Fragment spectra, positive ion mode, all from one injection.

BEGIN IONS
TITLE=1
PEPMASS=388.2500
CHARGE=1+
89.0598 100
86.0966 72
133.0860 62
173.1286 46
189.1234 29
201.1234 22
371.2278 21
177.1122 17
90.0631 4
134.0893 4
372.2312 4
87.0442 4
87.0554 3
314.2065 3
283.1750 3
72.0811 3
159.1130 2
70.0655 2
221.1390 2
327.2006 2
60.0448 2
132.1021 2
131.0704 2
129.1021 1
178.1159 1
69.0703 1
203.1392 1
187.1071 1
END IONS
By mass alone: 89.0598 C4H9O2+, 86.0966 C5H12N+. Elutes at 121 s.

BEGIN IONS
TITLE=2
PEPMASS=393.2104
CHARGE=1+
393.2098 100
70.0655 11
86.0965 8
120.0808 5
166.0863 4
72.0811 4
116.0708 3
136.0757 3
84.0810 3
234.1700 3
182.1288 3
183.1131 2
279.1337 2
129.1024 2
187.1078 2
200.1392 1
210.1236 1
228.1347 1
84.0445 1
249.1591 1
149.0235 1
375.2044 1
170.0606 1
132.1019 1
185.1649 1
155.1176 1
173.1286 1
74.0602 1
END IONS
By mass alone: 120.0808 C8H10N+, 116.0708 C5H10NO2+, 86.0965 C5H12N+, 84.0810 C5H10N+, 84.0445 C4H6NO+, 74.0602 C3H8NO+, 72.0811 C4H10N+, 70.0655 C4H8N+. Elutes at 121 s.

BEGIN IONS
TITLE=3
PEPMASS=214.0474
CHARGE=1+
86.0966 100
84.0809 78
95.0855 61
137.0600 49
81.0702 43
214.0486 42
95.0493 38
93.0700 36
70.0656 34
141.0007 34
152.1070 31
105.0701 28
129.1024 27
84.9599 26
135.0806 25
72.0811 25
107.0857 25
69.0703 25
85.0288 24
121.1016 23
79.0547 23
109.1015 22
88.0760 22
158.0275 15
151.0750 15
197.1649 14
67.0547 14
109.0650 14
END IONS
Tentative composition C10H9NNaO3+. This scan alone may not settle the call. Much of the strong signal is not assigned to this ion. Elutes at 123 s.

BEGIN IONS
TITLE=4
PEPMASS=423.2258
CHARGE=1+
86.0966 100 C5H12N+
70.0655 59 C4H8N+
72.0811 41 C4H10N+
132.1020 35 C6H14NO2+
136.0758 33 C8H10NO+
247.1073 20 C13H15N2O3+
246.1234 18 C13H16N3O2+
129.1024 17 C6H13N2O+
120.0809 16 C8H10N+
84.0811 15 C5H10N+
84.0445 15 C4H6NO+
74.0603 13 C3H8NO+
173.1286 11 C8H17N2O2+
405.2141 11 C20H29N4O5+
115.0868 10 C5H11N2O+
110.0714 10 C5H8N3+
56.0500 9 C3H6N+
83.0606 9 C4H7N2+
101.0711 8 C4H9N2O+
155.1181 8 C8H15N2O+
264.1326 8
143.1179 7 C7H15N2O+
217.1187 7 C9H17N2O4+
87.0999 7
274.1184 6 C14H16N3O3+
104.0529 6
129.0661 6 C5H9N2O2+
217.0819 6 C8H13N2O5+
END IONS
[M+H]+ of C20H30N4O6; a weak lead is Gln-Tyr-Ile, CCC(C)C(NC(=O)C(Cc1ccc(O)cc1)NC(=O)C(N)CCC(N)=O)C(=O)O or something close to it. Elutes at 119 s.
Chance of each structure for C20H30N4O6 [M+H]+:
- Gln-Tyr-Leu, CC(C)CC(NC(=O)C(Cc1ccc(O)cc1)NC(=O)C(N)CCC(N)=O)C(=O)O 17%
- Gln-Tyr-Ile, CCC(C)C(NC(=O)C(Cc1ccc(O)cc1)NC(=O)C(N)CCC(N)=O)C(=O)O 14%
- not listed 69%

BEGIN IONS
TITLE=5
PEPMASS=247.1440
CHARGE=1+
247.1442 100 precursor
86.0966 10 C5H12N+
147.0916 10 C9H11N2+
120.0808 9 C8H10N+
124.0871 9
130.0651 7 C9H8N+
129.1022 6 C6H13N2O+
72.0811 6 C4H10N+
84.0810 6 C5H10N+
101.0598 5 C5H9O2+
169.1225 3 C10H17O2+
55.0548 3 C4H7+
133.1012 3 C10H13+
70.0654 3 C4H8N+
56.0500 2 C3H6N+
211.1327 2
87.0998 2
193.1225 2 C12H17O2+
132.0810 2 C9H10N+
147.1169 2 C11H15+
81.0701 2 C6H9+
91.0542 2 C7H7+
74.0604 2 C3H8NO+
104.0527 1
95.0854 1 C7H11+
151.1117 1 C10H15O+
69.0703 1 C5H9+
67.0547 1 C5H7+
END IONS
Ion formula C14H19N2O2+; adduct and structure open. This scan alone may not settle the call. Elutes at 122 s.

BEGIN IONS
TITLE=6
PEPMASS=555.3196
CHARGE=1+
100.0758 100 C5H10NO+
555.3193 38 precursor
70.0655 28 C4H8N+
86.0965 15 C5H12N+
155.1181 14 C8H15N2O+
537.3046 13 C30H41N4O5+
171.1494 13 C9H19N2O+
538.3130 12 C30H42N4O5+•
72.0811 11 C4H10N+
129.1024 10 C6H13N2O+
84.0808 8 C5H10N+
136.0757 7 C8H10NO+
421.2123 6 C25H29N2O4+
225.0917 6 C15H13O2+
110.0714 5 C5H8N3+
120.0805 3
113.0712 3
87.0551 3
101.0791 3
187.1065 2
101.0714 2
197.1287 2
169.1334 2
72.0448 2
88.0389 2
130.0864 2
99.0921 2
185.1647 2
END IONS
Tentative composition C30H43N4O6+. This scan alone may not settle the call. Elutes at 121 s.

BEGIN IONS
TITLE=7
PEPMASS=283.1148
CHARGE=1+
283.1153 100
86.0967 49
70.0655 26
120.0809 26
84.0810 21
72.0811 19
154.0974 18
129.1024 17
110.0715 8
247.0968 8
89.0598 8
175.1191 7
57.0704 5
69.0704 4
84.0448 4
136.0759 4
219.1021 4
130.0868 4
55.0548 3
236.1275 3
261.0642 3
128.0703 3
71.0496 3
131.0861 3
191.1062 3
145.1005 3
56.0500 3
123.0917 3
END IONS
Ranked ion formulas (unconfirmed): C10H15N6O4+ 0.81. If right, neutral C10H14N6O4, [M+H]+. Under C10H15N6O4+: main product ions: 154.0974 C7H12N3O+, 130.0868 C6H12NO2+, 129.1024 C6H13N2O+, 128.0703 C6H10NO2+, 123.0917 C7H11N2+, 110.0715 C5H8N3+, 89.0598 C4H9O2+, 86.0967 C5H12N+, 84.0810 C5H10N+, 84.0448 C4H6NO+, 72.0811 C4H10N+, 71.0496 C4H7O+, 70.0655 C4H8N+, 69.0704 C5H9+, 57.0704 C4H9+, 56.0500 C3H6N+, 55.0548 C4H7+. Elutes at 123 s.

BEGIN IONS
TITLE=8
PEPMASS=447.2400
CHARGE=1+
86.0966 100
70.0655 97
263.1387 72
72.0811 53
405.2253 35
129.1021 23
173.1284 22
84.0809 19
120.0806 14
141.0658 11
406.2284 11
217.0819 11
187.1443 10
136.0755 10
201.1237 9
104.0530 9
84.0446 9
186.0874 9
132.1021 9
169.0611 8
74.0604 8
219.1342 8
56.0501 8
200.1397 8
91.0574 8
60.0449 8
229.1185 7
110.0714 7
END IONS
By mass alone: 141.0658 C6H9N2O2+, 120.0806 C8H10N+, 86.0966 C5H12N+, 84.0809 C5H10N+, 84.0446 C4H6NO+, 74.0604 C3H8NO+, 72.0811 C4H10N+, 70.0655 C4H8N+, 60.0449 C2H6NO+, 56.0501 C3H6N+. Elutes at 120 s.

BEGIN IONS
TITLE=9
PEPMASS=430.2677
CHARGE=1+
86.0966 100 C5H12N+
196.1446 29 C10H18N3O+
214.1552 23 C10H20N3O2+
197.1289 19 C10H17N2O2+
72.0811 17 C4H10N+
189.1234 16 C8H17N2O3+
70.0655 16 C4H8N+
242.1499 14 C11H20N3O3+
224.1397 14 C11H18N3O2+
412.2562 10 C19H34N5O5+
84.0810 8 C5H10N+
129.1023 8 C6H13N2O+
84.0445 7 C4H6NO+
83.0605 7 C4H7N2+
101.0710 7 C4H9N2O+
129.0659 7 C5H9N2O2+
143.1179 6 C7H15N2O+
141.0660 5 C6H9N2O2+
229.1546 5 C11H21N2O3+
87.0998 5
228.1342 5 C10H18N3O3+
355.2357 4
169.1339 4 C9H17N2O+
338.2074 4 C17H28N3O4+
225.1234 4
199.1810 4
413.2591 4
120.0809 3
END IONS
Likely formula C19H35N5O6 ([M+H]+, ion C19H36N5O6+). Elutes at 121 s.
Chance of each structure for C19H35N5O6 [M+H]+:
- CC(C)CC(NC(=O)C(N)CCC(N)=O)C(=O)NC(CC(C)C)C(=O)NCC(=O)O 17%
- not listed 83%

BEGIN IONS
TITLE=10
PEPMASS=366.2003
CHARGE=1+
136.0758 100 C8H10NO+
173.1286 79 C8H17N2O2+
207.1130 65 C11H15N2O2+
86.0966 43 C5H12N+
70.0655 28 C4H8N+
72.0811 25 C4H10N+
201.1235 23 C9H17N2O3+
129.1023 14 C6H13N2O+
235.1080 14 C12H15N2O3+
84.0809 14 C5H10N+
101.0710 11 C4H9N2O+
120.0809 9 C8H10N+
208.1163 9
137.0794 8
74.0603 8 C3H8NO+
311.1998 7
174.1324 6
132.1019 5 C6H14NO2+
128.1070 5 C7H14NO+
295.1650 5 C15H23N2O4+
166.0862 5 C9H12NO2+
56.0500 4 C3H6N+
329.2119 4
84.0445 4 C4H6NO+
130.0863 4
147.1128 3
95.0855 3
312.2026 3
END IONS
Likely formula C18H27N3O5 ([M+H]+, ion C18H28N3O5+). Elutes at 122 s.
Chance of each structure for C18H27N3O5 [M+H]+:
- Ala-Tyr-Leu, CC(C)CC(NC(=O)C(Cc1ccc(O)cc1)NC(=O)C(C)N)C(=O)O 5%
- Ala-Tyr-Ile, CCC(C)C(NC(=O)C(Cc1ccc(O)cc1)NC(=O)C(C)N)C(=O)O 4%
- Tyr-Ala-Leu, CC(C)CC(NC(=O)C(C)NC(=O)C(N)Cc1ccc(O)cc1)C(=O)O 4%
- not listed 87%

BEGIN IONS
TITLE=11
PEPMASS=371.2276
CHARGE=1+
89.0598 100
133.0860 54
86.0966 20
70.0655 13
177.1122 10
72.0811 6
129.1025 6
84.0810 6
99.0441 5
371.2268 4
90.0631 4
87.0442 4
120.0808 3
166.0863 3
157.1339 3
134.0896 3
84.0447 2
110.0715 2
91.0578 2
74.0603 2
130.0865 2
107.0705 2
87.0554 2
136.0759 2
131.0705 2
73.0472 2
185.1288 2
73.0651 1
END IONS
Ranked ion formulas (unconfirmed): C17H31N4O5+ 0.52. If right, neutral C17H30N4O5, [M+H]+. Under C17H31N4O5+: peaks explained: 129.1025 C6H13N2O+, 99.0441 C5H7O2+, 86.0966 C5H12N+, 84.0810 C5H10N+, 72.0811 C4H10N+, 70.0655 C4H8N+. Elutes at 122 s.

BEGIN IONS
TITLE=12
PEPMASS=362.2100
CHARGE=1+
86.0966 100 C5H12N+
72.0811 69 C4H10N+
120.0808 49 C8H10N+
70.0655 48 C4H8N+
185.1650 42 C10H21N2O+
84.0810 35 C5H10N+
129.1024 27 C6H13N2O+
57.0704 21 C4H9+
149.0234 20 C8H5O3+
116.0709 19 C5H10NO2+
213.1599 17 C11H21N2O2+
136.0756 14 C8H10NO+
110.0715 10 C5H8N3+
69.0703 9 C5H9+
74.0605 9 C3H8NO+
150.0585 8 C5H12NO2S+
84.0446 8 C4H6NO+
104.0530 8 C4H10NS+
147.1135 7 C6H15N2O2+
263.1423 7 C11H23N2O3S+
60.0450 7 C2H6NO+
56.0501 7 C3H6N+
175.1189 6
139.1121 6 C9H15O+
132.1019 5 C6H14NO2+
130.0863 5 C6H12NO2+
204.1229 5 C9H18NO4+
146.1176 3
END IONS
Likely formula C16H31N3O4S ([M+H]+, ion C16H32N3O4S+). Elutes at 123 s.

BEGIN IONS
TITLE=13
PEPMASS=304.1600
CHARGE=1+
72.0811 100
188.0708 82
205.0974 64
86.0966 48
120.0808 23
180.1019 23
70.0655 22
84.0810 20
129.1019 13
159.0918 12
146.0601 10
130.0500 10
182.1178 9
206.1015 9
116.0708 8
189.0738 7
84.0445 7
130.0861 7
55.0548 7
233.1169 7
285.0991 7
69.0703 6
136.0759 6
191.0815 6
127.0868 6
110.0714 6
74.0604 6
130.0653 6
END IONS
By mass alone: 159.0918 C10H11N2+, 86.0966 C5H12N+, 84.0810 C5H10N+, 84.0445 C4H6NO+, 74.0604 C3H8NO+, 72.0811 C4H10N+, 70.0655 C4H8N+, 69.0703 C5H9+, 55.0548 C4H7+. Elutes at 119 s.

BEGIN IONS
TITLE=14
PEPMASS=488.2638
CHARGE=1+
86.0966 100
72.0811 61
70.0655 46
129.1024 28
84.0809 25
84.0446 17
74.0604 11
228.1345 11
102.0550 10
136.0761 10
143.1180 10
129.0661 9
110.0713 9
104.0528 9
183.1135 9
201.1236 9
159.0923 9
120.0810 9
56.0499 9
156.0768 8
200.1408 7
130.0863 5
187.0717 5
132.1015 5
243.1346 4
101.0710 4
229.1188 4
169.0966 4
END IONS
By mass alone: 136.0761 C8H10NO+, 120.0810 C8H10N+, 102.0550 C4H8NO2+, 86.0966 C5H12N+, 84.0809 C5H10N+, 84.0446 C4H6NO+, 74.0604 C3H8NO+, 72.0811 C4H10N+, 70.0655 C4H8N+, 56.0499 C3H6N+. Elutes at 120 s.

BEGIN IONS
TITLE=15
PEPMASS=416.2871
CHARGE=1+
86.0966 100
89.0598 72 C4H9O2+
133.0860 58 C6H13O3+
72.0811 57
110.0714 53
113.1074 34
70.0655 33
371.2282 32 C16H35O9+
186.1237 27
177.1126 19 C8H17O4+
129.1023 19
84.0810 18
251.1498 16
296.2333 15
143.1181 15
223.1556 15 C10H23O5+
120.0808 14
214.1187 12
96.0809 10
157.1335 10
136.0758 9
84.0447 8
215.1394 8
132.1019 8
171.1132 7
201.1234 7
217.1017 7
372.2308 7
END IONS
Tentative composition C18H42NO9+. Likely class: Organooxygen compounds. This scan alone may not settle the call. Elutes at 122 s.

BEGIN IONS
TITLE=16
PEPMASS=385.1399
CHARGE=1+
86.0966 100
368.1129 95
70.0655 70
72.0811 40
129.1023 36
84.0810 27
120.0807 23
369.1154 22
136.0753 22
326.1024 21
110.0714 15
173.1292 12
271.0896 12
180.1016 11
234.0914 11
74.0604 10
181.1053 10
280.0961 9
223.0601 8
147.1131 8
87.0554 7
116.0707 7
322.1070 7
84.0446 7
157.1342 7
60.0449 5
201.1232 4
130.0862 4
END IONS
Neutral losses: NH3 to 368.1129. By mass alone: 157.1342 C8H17N2O+, 120.0807 C8H10N+, 116.0707 C5H10NO2+, 87.0554 C3H7N2O+, 86.0966 C5H12N+, 84.0810 C5H10N+, 84.0446 C4H6NO+, 74.0604 C3H8NO+, 72.0811 C4H10N+, 70.0655 C4H8N+. Ranked ion formulas (unconfirmed): C18H23ClN4NaO2+ 0.29. Elutes at 120 s.

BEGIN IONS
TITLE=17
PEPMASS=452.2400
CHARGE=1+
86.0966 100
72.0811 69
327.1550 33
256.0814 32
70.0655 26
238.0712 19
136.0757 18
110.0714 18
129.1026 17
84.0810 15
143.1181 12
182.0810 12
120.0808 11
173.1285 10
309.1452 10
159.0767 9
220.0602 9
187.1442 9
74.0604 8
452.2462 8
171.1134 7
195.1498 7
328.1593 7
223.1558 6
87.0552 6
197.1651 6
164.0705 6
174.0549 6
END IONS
By mass alone: 129.1026 C6H13N2O+, 120.0808 C8H10N+, 87.0552 C3H7N2O+, 86.0966 C5H12N+, 84.0810 C5H10N+, 74.0604 C3H8NO+, 72.0811 C4H10N+, 70.0655 C4H8N+. Ranked ion formulas (unconfirmed): C22H34N3O7+ 0.11. Elutes at 118 s.

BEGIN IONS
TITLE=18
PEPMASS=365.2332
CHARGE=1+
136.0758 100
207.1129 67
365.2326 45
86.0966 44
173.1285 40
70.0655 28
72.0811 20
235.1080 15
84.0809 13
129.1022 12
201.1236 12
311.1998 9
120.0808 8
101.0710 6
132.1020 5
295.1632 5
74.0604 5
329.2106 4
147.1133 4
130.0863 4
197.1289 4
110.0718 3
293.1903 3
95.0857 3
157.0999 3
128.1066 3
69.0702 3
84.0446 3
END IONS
By mass alone: 120.0808 C8H10N+, 101.0710 C4H9N2O+, 86.0966 C5H12N+, 84.0809 C5H10N+, 72.0811 C4H10N+, 70.0655 C4H8N+. Elutes at 122 s.

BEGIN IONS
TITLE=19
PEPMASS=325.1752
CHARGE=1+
130.0863 100 C6H12NO2+
112.0757 75 C6H10NO+
140.0706 58 C7H10NO2+
84.0810 47 C5H10N+
325.1756 43 precursor
86.0966 15 C5H12N+
70.0655 12 C4H8N+
307.1646 12 C16H23N2O4+
101.0598 11 C5H9O2+
181.0972 9 C9H13N2O2+
120.0808 9 C8H10N+
131.0900 7
129.1022 6 C6H13N2O+
72.0810 6 C4H10N+
136.0757 5 C8H10NO+
113.0791 5
141.0746 4
206.0791 3
308.1692 3
56.0500 2
84.0446 2
55.0546 2
85.0840 2
190.0855 2
110.0712 2
225.1234 2
74.0604 2
142.0297 2
END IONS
Tentative composition C16H25N2O5+. Elutes at 119 s.

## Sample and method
Source: Rattus norvegicus
Acquired on: Q Exactive
Material: feces
Dataset: ONR RatStudy
